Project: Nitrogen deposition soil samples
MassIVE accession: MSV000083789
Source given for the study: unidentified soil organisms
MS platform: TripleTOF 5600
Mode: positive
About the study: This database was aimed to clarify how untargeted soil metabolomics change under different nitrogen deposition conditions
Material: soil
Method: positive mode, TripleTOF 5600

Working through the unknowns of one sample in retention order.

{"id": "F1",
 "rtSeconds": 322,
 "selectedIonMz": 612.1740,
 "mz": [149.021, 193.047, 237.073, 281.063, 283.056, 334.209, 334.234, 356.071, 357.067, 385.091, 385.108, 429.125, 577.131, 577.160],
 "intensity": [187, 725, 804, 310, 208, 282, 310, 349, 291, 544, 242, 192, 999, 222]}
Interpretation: Tentative composition C30H30NO13+. This scan alone may not settle the call. Confidence 0.86.
Peak formulas, by exact mass: 357.067 C11H17O13+; 385.091 C20H17O8+; 385.108 C24H17O5+; 577.131 C30H25O12+

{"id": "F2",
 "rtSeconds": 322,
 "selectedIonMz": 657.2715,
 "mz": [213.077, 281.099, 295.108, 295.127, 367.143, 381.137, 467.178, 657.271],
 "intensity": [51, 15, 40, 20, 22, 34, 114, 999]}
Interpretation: C29H46NaO15+; most likely C29H46O15 as [M+Na]+. No structure assigned. Likely class: Carboxylic acids and derivatives. This scan alone may not settle the call. Confidence 0.88.
Candidates for C29H46O15 [M+Na]+, with the chance of each: COC(=O)CC(C)OC(=O)CC(C)OC(=O)CC(C)OC(=O)CC(C)OC(=O)CC(C)OC(=O)CC(C)OC(=O)CC(C)O (in silico): 15%; none of these: 85%
Peak formulas, by exact mass: 213.077 C10H13O5+; 367.143 C18H23O8+; 657.271 precursor

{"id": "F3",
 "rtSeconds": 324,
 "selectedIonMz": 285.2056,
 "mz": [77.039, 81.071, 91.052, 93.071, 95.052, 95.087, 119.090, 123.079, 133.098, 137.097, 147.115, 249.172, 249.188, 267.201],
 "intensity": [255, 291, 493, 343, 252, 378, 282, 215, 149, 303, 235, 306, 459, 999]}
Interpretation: C16H29O4+; most likely C16H28O4 as [M+H]+. No structure assigned. Much of the strong signal is not assigned to this ion.

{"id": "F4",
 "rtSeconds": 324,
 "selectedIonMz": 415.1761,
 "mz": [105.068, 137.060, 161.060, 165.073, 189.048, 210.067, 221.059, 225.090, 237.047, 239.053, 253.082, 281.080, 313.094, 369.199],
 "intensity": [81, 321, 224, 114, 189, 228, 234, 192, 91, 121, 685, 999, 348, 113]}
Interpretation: C23H27O7+; most likely C23H26O7 as [M+H]+. No structure assigned. This scan alone may not settle the call. Confidence 0.70.
Peak formulas, by exact mass: 137.060 C8H9O2+; 161.060 C10H9O2+; 221.059 C15H9O2+; 225.090 C15H13O2+; 281.080 C17H13O4+

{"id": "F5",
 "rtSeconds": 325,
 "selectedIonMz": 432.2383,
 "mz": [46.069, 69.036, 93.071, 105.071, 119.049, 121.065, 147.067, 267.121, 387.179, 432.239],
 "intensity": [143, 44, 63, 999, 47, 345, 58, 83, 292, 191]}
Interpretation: Tentative composition C24H34NO6+. Confidence 0.85.
Peak formulas, by exact mass: 93.071 C7H9+; 105.071 C8H9+; 119.049 C8H7O+; 121.065 C8H9O+; 147.067 C6H11O4+; 267.121 C14H19O5+; 387.179 C22H27O6+; 432.239 precursor

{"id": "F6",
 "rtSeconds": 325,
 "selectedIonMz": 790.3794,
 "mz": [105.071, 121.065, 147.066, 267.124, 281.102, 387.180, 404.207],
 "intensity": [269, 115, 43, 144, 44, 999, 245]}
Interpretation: C44H56NO12+; most likely C22H26O6 as [2M+NH4]+. No structure assigned. This ion alone may not settle the call. Confidence 0.78.
Peak formulas, by exact mass: 105.071 C8H9+; 121.065 C8H9O+; 147.066 C6H11O4+; 267.124 C14H19O5+; 281.102 C14H17O6+; 387.180 C22H27O6+; 404.207 C22H30NO6+

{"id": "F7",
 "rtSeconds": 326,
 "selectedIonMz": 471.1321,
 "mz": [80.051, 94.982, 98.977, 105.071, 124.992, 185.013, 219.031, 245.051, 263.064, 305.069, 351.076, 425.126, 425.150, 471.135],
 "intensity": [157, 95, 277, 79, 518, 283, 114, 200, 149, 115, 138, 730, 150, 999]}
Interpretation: Neutral losses: CH2O2 to 425.126. Small ions: 105.071 C8H9+.

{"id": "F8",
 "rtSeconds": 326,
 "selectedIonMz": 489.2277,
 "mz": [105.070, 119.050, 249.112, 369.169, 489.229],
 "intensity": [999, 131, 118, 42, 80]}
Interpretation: Tentative formulas, best first: C30H33O6+ (score 0.24, explains 96%).

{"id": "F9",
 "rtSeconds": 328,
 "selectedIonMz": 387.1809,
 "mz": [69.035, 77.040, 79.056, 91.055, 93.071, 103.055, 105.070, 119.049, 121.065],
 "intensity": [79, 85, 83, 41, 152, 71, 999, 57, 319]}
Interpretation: C22H27O6+; most likely C22H26O6 as [M+H]+. No structure assigned. Confidence 0.71.
Candidates for C22H26O6 [M+H]+, with the chance of each: Cc1ccc(C2OC3COC(c4ccc(C)cc4)OC3C(C(O)CO)O2)cc1: 34%; Cc1ccccc1C1(C)OC2COC(c3ccccc3)OC2C(C(O)CO)O1: 11%; Cc1ccc(C2OCC(C(O)C(O)C3COC(c4ccc(C)cc4)O3)O2)cc1: 6%; CC1(c2ccccc2)OC2COC(C)(c3ccccc3)OC2C(C(O)CO)O1: 5%; Cc1ccc(C2OCC(C3OC(c4ccc(C)cc4)OC3C(O)CO)O2)cc1: 4%; none of these: 40%
Peak formulas, by exact mass: 69.035 C4H5O+; 77.040 C6H5+; 79.056 C6H7+; 91.055 C7H7+; 93.071 C7H9+; 103.055 C8H7+; 105.070 C8H9+; 119.049 C8H7O+; 121.065 C8H9O+

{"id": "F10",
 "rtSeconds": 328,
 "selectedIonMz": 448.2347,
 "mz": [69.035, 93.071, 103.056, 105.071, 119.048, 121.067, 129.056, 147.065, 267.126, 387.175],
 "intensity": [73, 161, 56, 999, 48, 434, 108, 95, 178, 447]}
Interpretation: Small ions: 105.071 C8H9+, 93.071 C7H9+, 69.035 C4H5O+.

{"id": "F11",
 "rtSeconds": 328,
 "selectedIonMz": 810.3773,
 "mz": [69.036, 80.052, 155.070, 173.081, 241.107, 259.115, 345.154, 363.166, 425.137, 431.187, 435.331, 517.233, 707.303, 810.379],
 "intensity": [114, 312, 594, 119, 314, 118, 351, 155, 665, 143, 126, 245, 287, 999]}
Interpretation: Tentative composition C36H60NO19+. This scan alone may not settle the call. Confidence 0.88.
Peak formulas, by exact mass: 155.070 C8H11O3+; 173.081 C8H13O4+; 241.107 C12H17O5+; 345.154 C16H25O8+; 363.166 C16H27O9+; 431.187 C27H27O5+; 517.233 C24H37O12+; 810.379 precursor

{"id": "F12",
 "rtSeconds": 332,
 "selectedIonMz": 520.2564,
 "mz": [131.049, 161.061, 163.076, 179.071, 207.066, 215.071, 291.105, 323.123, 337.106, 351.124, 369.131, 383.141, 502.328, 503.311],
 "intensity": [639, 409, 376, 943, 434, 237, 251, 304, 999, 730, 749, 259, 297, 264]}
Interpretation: The ion is C27H38NO9+. This scan alone may not settle the call.

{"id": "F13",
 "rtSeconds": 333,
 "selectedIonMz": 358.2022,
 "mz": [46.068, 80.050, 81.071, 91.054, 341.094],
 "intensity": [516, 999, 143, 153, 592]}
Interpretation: Tentative composition C21H28NO4+. Confidence 0.52.
Candidates for C21H27NO4 [M+H]+, with the chance of each: CCCC(CC(=O)CC(=O)CCc1ccc(O)c(OC)c1)c1cc[nH]c1: 11%; none of these: 89%
Peak formulas, by exact mass: 80.050 C5H6N+; 81.071 C6H9+; 91.054 C7H7+

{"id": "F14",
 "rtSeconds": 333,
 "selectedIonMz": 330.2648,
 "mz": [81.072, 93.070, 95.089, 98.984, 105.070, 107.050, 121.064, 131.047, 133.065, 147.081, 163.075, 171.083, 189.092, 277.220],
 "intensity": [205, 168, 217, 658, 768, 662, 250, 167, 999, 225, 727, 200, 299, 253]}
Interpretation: Tentative composition C18H36NO4+. Confidence 0.77.
Peak formulas, by exact mass: 93.070 C7H9+; 105.070 C8H9+; 107.050 C7H7O+; 121.064 C8H9O+; 133.065 C9H9O+; 147.081 C10H11O+; 163.075 C10H11O2+; 277.220 C18H29O2+

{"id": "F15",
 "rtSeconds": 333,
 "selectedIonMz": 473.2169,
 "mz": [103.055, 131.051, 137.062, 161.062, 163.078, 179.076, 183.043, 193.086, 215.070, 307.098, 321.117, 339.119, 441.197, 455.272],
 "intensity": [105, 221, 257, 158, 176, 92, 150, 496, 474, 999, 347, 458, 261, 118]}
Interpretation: Tentative composition C26H33O8+. This ion alone may not settle the call. Much of the strong signal is not assigned to this ion.

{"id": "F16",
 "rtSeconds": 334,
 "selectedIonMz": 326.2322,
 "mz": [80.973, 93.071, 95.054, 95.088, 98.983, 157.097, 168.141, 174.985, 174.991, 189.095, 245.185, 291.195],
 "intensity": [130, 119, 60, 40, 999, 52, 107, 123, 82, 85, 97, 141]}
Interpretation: Tentative composition C18H32NO4+. This scan alone may not settle the call. Much of the strong signal is not assigned to this ion.

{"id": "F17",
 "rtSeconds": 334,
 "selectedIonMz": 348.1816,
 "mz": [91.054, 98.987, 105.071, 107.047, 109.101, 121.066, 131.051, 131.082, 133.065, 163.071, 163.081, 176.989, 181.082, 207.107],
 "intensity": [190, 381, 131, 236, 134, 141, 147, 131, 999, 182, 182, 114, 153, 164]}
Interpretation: C19H26NO5+; most likely C19H22O5 as [M+NH4]+. No structure assigned. Confidence 0.85.
Candidates for C19H22O5 [M+NH4]+, with the chance of each: OCC(O)COc1ccc(Cc2ccc(OCC3CO3)cc2)cc1: 10%; none of these: 90%
Peak formulas, by exact mass: 91.054 C7H7+; 105.071 C8H9+; 109.101 C8H13+; 121.066 C8H9O+; 131.051 C9H7O+; 133.065 C9H9O+

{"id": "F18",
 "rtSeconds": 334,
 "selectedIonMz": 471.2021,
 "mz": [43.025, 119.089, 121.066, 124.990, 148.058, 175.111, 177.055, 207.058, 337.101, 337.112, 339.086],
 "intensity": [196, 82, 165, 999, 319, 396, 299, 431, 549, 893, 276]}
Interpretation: Tentative composition C26H31O8+. This scan alone may not settle the call.

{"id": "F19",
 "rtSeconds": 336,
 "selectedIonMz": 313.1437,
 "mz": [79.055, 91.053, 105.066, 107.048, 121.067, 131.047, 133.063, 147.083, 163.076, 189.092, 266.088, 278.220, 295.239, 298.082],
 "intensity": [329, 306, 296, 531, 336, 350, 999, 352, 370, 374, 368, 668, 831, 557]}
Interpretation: Tentative composition C19H21O4+. Much of the strong signal is not assigned to this ion.

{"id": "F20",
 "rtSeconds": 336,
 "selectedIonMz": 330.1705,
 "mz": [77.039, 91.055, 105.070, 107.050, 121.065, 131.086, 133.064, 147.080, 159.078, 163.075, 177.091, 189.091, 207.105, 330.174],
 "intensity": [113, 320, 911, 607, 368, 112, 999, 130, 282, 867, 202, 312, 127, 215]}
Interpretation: Tentatively c1cc(OCC2CO2)ccc1Cc1ccc(OCC2CO2)cc1 or a related isomer (C19H20O4, [M+NH4]+). Likely class: Benzene and substituted derivatives. Confidence 0.56.
Candidates for C19H20O4 [M+NH4]+, with the chance of each: c1cc(OCC2CO2)ccc1Cc1ccc(OCC2CO2)cc1: 30%; c1ccc(OCC2CO2)c(Cc2ccccc2OCC2CO2)c1: 12%; c1ccc(OCC2CO2)c(Cc2ccc(OCC3CO3)cc2)c1: 7%; none of these: 51%
Peak formulas, by exact mass: 77.039 C6H5+; 91.055 C7H7+; 105.070 C8H9+; 107.050 C7H7O+; 121.065 C8H9O+; 131.086 C10H11+; 133.064 C9H9O+; 147.080 C10H11O+; 163.075 C10H11O2+; 177.091 C11H13O2+; 189.091 C12H13O2+; 330.174 precursor

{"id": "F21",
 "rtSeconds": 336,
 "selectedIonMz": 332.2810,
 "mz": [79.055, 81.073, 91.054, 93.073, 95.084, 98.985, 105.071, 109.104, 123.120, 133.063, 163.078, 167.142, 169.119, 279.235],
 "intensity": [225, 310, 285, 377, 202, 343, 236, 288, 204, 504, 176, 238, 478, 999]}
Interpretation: C18H38NO4+; most likely C18H34O4 as [M+NH4]+. No structure assigned.

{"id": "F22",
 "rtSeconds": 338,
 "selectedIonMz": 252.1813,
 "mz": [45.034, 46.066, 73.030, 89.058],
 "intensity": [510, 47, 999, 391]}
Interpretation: Tentatively 2-[2-(2-butoxyethoxy)ethoxy]ethyl formate, CCCCOCCOCCOCCOC=O or a related isomer (C11H22O5, [M+NH4]+). Likely class: Carboxylic acids and derivatives. Confidence 0.52.
Candidates for C11H22O5 [M+NH4]+, with the chance of each: 2-[2-(2-butoxyethoxy)ethoxy]ethyl formate, CCCCOCCOCCOCCOC=O: 41%; none of these: 59%
Peak formulas, by exact mass: 45.034 C2H5O+; 73.030 C3H5O2+

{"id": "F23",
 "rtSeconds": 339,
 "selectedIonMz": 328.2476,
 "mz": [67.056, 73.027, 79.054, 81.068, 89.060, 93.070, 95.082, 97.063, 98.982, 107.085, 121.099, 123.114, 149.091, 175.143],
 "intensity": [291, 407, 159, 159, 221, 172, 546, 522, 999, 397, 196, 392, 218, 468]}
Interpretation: Tentative composition C18H34NO4+. This scan alone may not settle the call. Much of the strong signal is not assigned to this ion.

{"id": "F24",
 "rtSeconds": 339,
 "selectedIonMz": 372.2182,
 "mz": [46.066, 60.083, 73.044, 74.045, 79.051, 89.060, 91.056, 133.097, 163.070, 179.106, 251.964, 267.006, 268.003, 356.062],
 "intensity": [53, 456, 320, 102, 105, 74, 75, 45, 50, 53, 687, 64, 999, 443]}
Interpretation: Small ions: 89.060 C4H9O2+, 46.066 C2H8N+.

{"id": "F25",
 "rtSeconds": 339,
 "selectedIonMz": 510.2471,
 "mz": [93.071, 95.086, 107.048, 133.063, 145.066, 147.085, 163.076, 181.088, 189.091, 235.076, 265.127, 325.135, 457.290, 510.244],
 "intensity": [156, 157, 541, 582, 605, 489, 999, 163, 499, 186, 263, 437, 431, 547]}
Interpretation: Small ions: 95.086 C7H11+, 93.071 C7H9+.

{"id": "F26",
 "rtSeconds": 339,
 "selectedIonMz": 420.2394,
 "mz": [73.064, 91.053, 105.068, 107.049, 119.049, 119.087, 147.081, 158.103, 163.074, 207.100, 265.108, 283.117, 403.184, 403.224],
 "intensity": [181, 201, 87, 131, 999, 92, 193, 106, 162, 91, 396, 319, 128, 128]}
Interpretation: Tentative composition C23H34NO6+. Confidence 0.81.
Peak formulas, by exact mass: 73.064 C4H9O+; 91.053 C7H7+; 107.049 C7H7O+; 119.049 C8H7O+; 147.081 C10H11O+; 163.074 C10H11O2+; 265.108 C14H17O5+; 283.117 C14H19O6+

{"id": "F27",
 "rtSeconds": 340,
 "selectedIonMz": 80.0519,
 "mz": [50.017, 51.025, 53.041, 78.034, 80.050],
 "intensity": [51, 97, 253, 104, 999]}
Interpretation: The ion is C5H6N+.

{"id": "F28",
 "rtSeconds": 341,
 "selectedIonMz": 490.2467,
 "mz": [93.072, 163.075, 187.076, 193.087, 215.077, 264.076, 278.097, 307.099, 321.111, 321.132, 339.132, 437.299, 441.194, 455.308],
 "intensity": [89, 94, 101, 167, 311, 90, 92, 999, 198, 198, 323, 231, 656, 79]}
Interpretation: The ion is C26H36NO8+. This scan alone may not settle the call. Confidence 0.96.
Peak formulas, by exact mass: 163.075 C10H11O2+; 187.076 C12H11O2+; 193.087 C11H13O3+; 215.077 C6H15O8+; 321.132 C17H21O6+; 441.194 C25H29O7+

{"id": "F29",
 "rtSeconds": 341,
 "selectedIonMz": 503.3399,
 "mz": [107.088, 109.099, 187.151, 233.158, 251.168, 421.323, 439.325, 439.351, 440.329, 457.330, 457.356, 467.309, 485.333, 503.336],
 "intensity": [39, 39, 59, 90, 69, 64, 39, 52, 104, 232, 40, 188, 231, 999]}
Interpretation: Tentative composition C30H47O6+.
